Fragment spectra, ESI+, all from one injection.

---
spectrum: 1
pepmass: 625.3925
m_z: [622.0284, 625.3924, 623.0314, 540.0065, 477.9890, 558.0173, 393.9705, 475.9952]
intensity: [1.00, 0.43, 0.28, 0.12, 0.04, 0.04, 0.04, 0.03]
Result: The ion is C32H58NaO10+. Another ion of the same compound would help confirm this. Much of the strong signal is not assigned to this ion. RT 405 s.

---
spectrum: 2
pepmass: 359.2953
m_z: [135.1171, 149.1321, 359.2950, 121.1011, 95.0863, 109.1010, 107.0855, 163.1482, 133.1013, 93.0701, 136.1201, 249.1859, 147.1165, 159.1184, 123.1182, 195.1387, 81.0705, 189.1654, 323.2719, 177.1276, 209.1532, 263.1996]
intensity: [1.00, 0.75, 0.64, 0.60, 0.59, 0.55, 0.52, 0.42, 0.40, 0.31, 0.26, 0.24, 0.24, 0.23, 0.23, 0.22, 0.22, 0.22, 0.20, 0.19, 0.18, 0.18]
assignment: ["C10H15+", "C11H17+", "C24H39O2+ (precursor)", "C9H13+", "C7H11+", "C8H13+", "C8H11+", "C12H19+ loss of C12H20O2", "C10H13+", "C7H9+", null, "C16H25O2+ loss of C8H14", "C11H15+", null, null, "C12H19O2+ loss of C12H20", "C6H9+", null, null, "C12H17O+ loss of C12H22O", "C13H21O2+ loss of C11H18", null]
Result: Tentatively Lithocholic acid, CC(CCC(=O)O)C1CCC2C3CCC4CC(O)CCC4(C)C3CCC12C (C24H40O3, [M+H-H2O]+). Class: Steroids and steroid derivatives. RT 408 s.
Ranked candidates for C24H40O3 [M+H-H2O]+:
  Lithocholic acid, CC(CCC(=O)O)C1CCC2C3CCC4CC(O)CCC4(C)C3CCC12C, p=0.60
  CC(CCC(=O)O)C1CCC2C3CCC4CCCC(O)C4(C)C3CCC12C, p=0.04
  7alpha-Hydroxy-5beta-cholan-24-oic Acid, CC(CCC(=O)O)C1CCC2C3C(O)CC4CCCCC4(C)C3CCC12C, p=0.03
  something else, p=0.33

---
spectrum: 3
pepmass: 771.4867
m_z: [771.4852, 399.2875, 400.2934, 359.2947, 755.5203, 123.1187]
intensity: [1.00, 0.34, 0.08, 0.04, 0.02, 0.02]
assignment: ["C39H72NaO13+ (precursor)", "C24H40NaO3+", null, "C24H39O2+", null, null]
Result: C39H72NaO13+; most likely C39H72O13 as [M+Na]+. No structure assigned. Another ion of the same compound would help confirm this. RT 412 s.

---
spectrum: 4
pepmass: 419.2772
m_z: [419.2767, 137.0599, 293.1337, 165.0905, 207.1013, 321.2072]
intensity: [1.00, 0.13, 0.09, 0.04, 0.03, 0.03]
assignment: ["C23H40NaO5+ (precursor)", "C8H9O2+", null, "C10H13O2+", "C12H15O3+", "C19H29O4+ loss of C4H11NaO"]
Result: Best ion formula, uncertain: C23H40NaO5+. A better scan would help confirm this. RT 423 s.

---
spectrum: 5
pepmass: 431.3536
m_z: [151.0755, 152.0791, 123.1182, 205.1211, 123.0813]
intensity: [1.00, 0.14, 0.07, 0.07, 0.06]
assignment: ["C9H11O2+", null, null, null, "C8H11O+"]
Result: C28H47O3+; most likely C28H46O3 as [M+H]+. No structure assigned. Class: Prenol lipids. RT 441 s.
Ranked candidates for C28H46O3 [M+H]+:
  Cc1c(O)cc2c(c1C)OC(C)(CCCC(C)CCCC(C)CCCC(C)C=O)CC2 (in silico), p=0.08
  Cc1c(O)cc2c(c1C)OC(C)(CCCC(C)CCCC(C)CCCC(C)C)CC2=O, p=0.04
  Cc1c(O)cc2c(c1C)OC(C)(CCCC(C)CCCC(C)CCC1OC1(C)C)CC2 (in silico), p=0.03
  something else, p=0.85

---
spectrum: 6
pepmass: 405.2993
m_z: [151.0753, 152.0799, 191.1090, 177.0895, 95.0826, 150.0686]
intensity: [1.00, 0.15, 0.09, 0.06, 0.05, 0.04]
assignment: ["C9H11O2+", null, null, null, null, null]
Result: Best ion formula, uncertain: C25H41O4+. A better scan would help confirm this. RT 444 s.
Ranked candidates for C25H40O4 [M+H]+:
  11'-Carboxy-gamma-chromanol, Cc1c(O)cc2c(c1C)OC(C)(CCCC(C)CCCC(C)CCC(=O)O)CC2, p=0.44
  something else, p=0.56

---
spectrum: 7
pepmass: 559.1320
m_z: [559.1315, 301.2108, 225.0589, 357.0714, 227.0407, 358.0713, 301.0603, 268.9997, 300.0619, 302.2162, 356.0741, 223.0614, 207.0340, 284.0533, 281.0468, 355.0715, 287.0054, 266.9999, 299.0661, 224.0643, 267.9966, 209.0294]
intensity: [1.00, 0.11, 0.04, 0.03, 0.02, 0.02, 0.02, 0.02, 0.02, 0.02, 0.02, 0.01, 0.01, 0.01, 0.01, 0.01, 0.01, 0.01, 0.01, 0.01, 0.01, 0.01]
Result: Likely siloxane background ion. A better scan would help confirm this. RT 493 s.

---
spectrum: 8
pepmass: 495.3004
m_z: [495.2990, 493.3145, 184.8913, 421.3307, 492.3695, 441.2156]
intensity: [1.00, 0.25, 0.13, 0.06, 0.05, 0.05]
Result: Best ion formula, uncertain: C33H39N2O2+. A better scan would help confirm this. RT 541 s.

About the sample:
Organism: Homo sapiens
Instrument: maXis
Preparation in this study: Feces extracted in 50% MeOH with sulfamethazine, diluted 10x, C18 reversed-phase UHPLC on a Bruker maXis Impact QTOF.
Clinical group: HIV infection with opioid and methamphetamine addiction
Method: C18 RP-UHPLC, Bruker maXis Impact
Treatment: with buffer
Material: feces
Extract: 50% methanol
Data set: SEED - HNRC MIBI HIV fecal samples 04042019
Tags: CMI, SEED, HIV, fecal, Human
